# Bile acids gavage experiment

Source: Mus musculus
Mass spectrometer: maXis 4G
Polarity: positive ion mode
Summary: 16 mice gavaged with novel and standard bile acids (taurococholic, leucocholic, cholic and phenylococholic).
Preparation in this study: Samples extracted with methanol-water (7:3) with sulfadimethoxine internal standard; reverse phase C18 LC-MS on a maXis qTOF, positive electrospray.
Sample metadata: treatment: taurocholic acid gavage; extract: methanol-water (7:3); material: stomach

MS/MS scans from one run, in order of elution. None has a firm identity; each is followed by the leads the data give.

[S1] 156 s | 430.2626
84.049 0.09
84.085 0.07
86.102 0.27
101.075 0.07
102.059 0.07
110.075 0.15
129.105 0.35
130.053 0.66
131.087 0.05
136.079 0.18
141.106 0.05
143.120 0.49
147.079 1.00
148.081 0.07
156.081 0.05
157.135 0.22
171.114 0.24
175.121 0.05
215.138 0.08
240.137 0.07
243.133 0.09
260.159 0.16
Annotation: Low-mass fragments fit 156.081 C11H10N+, 131.087 C10H11+. No formula scored well. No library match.

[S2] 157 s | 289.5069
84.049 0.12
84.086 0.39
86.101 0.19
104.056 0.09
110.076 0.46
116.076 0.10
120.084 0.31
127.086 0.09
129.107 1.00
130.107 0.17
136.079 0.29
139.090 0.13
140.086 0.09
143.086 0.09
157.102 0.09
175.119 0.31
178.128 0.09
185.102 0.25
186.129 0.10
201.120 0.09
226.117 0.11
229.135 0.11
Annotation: No formula scored well. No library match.

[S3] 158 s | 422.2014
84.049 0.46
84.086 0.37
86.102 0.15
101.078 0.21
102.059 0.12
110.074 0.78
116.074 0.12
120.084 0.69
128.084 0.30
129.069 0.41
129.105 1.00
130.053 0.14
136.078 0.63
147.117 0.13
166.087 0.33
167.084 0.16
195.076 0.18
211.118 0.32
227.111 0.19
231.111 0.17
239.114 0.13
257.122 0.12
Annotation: Tentative composition C19H28N5O6+. Some main peaks are unassigned, so the spectrum may be mixed.

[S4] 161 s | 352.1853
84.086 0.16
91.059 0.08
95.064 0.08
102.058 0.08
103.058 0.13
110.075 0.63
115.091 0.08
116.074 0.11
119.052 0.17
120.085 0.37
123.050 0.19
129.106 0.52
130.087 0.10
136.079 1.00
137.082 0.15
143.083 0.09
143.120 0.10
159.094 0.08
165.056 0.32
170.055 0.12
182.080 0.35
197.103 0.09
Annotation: Tentative composition C17H26N3O5+. Some main peaks are unassigned, so the spectrum may be mixed.

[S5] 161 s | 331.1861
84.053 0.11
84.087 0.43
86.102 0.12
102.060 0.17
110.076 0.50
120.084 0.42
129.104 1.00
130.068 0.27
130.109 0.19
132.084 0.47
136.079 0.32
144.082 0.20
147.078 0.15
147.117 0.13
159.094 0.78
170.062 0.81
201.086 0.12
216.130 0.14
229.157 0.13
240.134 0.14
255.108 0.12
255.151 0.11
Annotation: Low-mass fragments fit 147.117 C11H15+, 144.082 C10H10N+. No formula scored well. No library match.

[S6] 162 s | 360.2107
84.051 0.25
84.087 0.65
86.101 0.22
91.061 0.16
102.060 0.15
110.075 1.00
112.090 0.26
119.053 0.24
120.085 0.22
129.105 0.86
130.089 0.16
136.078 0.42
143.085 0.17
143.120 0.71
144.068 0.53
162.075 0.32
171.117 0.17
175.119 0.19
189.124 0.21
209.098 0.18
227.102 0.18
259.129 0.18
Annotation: Low-mass fragments fit 171.117 C13H15+. No formula scored well. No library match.

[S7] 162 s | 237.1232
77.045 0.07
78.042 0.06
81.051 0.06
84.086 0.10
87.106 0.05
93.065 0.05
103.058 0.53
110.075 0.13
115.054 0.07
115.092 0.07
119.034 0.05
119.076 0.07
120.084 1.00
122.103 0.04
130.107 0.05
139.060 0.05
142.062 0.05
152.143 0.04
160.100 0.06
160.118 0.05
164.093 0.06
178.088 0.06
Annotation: Ion formula C12H17N2O3+; adduct and structure open. A better scan would help confirm this. Some main peaks are unassigned, so the spectrum may be mixed.

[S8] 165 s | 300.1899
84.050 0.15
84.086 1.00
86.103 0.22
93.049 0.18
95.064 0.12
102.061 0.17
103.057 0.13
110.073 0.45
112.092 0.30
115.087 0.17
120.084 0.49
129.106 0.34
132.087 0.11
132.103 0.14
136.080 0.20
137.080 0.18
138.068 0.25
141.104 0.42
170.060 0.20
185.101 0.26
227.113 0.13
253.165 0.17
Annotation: Tentative composition C14H26N3O4+. Another ion of the same compound would help confirm this. Some main peaks are unassigned, so the spectrum may be mixed.

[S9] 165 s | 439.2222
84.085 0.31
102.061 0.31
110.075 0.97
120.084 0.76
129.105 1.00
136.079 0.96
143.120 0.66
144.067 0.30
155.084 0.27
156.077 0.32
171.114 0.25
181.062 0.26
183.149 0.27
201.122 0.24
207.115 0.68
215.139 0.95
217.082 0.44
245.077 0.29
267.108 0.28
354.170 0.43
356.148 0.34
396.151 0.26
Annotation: Low-mass fragments fit 156.077 C6H10N3O2+. No formula scored well. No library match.

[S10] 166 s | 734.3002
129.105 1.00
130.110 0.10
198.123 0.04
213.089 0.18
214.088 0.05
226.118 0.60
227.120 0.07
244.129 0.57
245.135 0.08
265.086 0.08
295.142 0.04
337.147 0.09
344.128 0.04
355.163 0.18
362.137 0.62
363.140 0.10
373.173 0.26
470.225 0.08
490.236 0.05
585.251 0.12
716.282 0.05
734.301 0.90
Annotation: Ion C29H48N7O13S+, likely [M+H]+ of C29H47N7O13S; structure open. Estimated probability 0.94.
Fragment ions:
198.123 C9H16N3O2+
213.089 C10H9N6+
226.118 C10H16N3O3+
244.129 C10H18N3O4+
734.301 C29H48N7O13S+ precursor

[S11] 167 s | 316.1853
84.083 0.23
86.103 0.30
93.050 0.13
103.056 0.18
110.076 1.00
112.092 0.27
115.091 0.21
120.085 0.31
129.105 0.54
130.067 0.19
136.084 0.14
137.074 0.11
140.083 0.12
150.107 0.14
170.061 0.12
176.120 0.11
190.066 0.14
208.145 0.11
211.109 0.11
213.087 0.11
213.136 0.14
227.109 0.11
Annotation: Tentative composition C14H26N3O5+. A better scan would help confirm this. Some main peaks are unassigned, so the spectrum may be mixed.

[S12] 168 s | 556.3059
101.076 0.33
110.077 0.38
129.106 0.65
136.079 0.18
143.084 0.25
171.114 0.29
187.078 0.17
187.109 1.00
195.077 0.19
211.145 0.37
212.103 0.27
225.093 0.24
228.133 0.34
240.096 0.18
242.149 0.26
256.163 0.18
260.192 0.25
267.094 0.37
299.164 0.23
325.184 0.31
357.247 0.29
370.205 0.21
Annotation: Ion C24H42N7O8+, likely [M+H]+ of C24H41N7O8; structure open. A better scan would help confirm this. Estimated probability 0.86.
Fragment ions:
195.077 C9H11N2O3+
211.145 C11H19N2O2+
212.103 C9H14N3O3+
228.133 C8H16N6O2+•
256.163 C7H22N5O5+
267.094 C7H15N4O7+
299.164 C19H23O3+
325.184 C10H25N6O6+
357.247 C12H33N6O6+ (C12H9NO2 lost)
370.205 C11H28N7O7+ (C13H14O lost)
Possible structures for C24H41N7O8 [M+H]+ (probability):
CCC(C)C(NC(=O)C(N)CC(N)=O)C(=O)NC(C(=O)N1CCCC1C(=O)NC(CC(N)=O)C(=O)O)C(C)C (in silico): 0.11
CC(C)CC(NC(=O)C(N)CC(N)=O)C(=O)NC(C(=O)N1CCCC1C(=O)NC(CC(N)=O)C(=O)O)C(C)C (in silico): 0.04
CC(NC(=O)CN)C(=O)NC(C(=O)NC(C(=O)N1CCCC1C(=O)NC(CC(N)=O)C(=O)O)C(C)C)C(C)C: 0.03
something else: 0.82

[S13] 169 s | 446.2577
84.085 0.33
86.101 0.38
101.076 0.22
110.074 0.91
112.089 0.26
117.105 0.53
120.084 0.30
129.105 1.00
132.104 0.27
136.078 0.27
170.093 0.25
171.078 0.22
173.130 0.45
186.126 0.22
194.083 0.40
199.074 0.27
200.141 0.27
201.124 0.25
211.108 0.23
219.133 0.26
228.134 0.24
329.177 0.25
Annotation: No formula scored well. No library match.

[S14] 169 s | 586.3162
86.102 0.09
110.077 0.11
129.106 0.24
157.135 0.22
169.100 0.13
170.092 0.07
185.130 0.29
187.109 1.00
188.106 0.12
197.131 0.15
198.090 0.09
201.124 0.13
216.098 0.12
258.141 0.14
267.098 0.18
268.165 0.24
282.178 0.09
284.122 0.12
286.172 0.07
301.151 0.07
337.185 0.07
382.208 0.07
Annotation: Ion C25H44N7O9+, likely [M+H]+ of C25H43N7O9; structure open. Likely class: Polypeptides. Estimated probability 0.88.
Fragment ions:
170.092 C7H12N3O2+
187.109 C8H15N2O3+
188.106 C10H12N4+•
201.124 C9H17N2O3+
216.098 C8H14N3O4+
258.141 C6H20N5O6+
268.165 C13H22N3O3+
282.178 C9H24N5O5+
286.172 C8H24N5O6+
301.151 C12H21N4O5+

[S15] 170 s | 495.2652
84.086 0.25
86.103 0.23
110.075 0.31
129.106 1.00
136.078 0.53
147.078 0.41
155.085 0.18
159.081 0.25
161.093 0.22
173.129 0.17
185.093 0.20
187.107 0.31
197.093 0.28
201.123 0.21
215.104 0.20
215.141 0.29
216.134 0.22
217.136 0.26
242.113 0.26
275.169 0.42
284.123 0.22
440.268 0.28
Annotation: No formula scored well. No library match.

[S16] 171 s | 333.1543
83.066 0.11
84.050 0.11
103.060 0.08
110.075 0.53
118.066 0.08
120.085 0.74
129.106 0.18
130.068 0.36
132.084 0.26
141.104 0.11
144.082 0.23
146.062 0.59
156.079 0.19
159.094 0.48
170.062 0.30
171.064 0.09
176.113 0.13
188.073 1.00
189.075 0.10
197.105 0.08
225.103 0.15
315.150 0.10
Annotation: Tentative composition C16H21N4O4+. A better scan would help confirm this. Some main peaks are unassigned, so the spectrum may be mixed.

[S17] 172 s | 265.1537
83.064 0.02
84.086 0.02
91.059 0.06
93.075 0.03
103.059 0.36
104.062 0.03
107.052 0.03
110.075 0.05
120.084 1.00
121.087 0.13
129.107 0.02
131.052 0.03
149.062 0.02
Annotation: Ion formula C14H21N2O3+; adduct and structure open. A better scan would help confirm this. Some main peaks are unassigned, so the spectrum may be mixed.

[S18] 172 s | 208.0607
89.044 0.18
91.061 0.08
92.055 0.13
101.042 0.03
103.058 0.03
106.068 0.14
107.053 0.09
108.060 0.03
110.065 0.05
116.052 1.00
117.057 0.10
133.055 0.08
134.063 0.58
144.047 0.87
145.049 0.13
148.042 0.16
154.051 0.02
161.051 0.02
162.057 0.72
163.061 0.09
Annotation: Tentative composition C10H10NO4+. Another ion of the same compound would help confirm this. Some main peaks are unassigned, so the spectrum may be mixed.

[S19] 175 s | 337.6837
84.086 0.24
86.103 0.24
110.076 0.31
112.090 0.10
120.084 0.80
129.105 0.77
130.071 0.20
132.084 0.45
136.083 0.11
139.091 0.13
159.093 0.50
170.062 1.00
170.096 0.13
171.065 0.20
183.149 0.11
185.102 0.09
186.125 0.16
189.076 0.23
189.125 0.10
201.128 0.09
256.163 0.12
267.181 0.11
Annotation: No formula scored well. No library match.

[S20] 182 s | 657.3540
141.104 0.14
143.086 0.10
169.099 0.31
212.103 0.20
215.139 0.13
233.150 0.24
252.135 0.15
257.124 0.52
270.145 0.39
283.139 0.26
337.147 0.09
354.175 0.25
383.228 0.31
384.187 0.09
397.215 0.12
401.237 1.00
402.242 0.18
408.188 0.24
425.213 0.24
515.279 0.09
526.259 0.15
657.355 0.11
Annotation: Ion C28H49N8O10+, likely [M+H]+ of C28H48N8O10; structure open. Estimated probability 0.87.
Fragment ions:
143.086 C11H11+
212.103 C9H14N3O3+
215.139 C10H19N2O3+
252.135 C12H18N3O3+
270.145 C12H20N3O4+
337.147 C10H21N6O7+
397.215 C12H29N8O7+
515.279 C17H39N8O10+ (C11H10 lost)
657.355 C28H49N8O10+ precursor

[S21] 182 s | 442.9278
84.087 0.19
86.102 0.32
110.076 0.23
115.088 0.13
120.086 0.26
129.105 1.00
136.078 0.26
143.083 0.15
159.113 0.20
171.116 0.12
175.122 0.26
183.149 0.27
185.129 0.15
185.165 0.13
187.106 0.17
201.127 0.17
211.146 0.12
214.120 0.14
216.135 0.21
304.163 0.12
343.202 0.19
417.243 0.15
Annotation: No formula scored well. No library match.

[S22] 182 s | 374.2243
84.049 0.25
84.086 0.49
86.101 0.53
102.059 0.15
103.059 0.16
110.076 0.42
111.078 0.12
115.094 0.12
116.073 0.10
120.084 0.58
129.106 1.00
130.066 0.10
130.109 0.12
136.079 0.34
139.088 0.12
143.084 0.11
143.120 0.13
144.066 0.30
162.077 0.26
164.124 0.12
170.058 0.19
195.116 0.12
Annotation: Low-mass fragments fit 144.066 C6H10NO3+, 130.066 C9H8N+. No formula scored well. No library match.
